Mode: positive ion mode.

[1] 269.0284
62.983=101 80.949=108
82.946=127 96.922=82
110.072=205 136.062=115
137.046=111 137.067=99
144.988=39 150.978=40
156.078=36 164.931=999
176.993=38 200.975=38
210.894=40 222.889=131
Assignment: Tentative composition C7H10KN4O5+. This ion alone may not settle the call. Some main peaks are unassigned, so the spectrum may be mixed. Observed at 0.3 min.

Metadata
Sample origin: Mus musculus
Mass spectrometer: Q Exactive Plus
This injection: treatment: influenza A virus infection; latitude and longitude as deposited: 35.19 N, 97.44 W; extract: methanol-water then dichloromethane-methanol; health: influenza; material: lung tissue; method: C8 reverse phase, positive polarity, ddMS2, Q Exactive Plus
Project: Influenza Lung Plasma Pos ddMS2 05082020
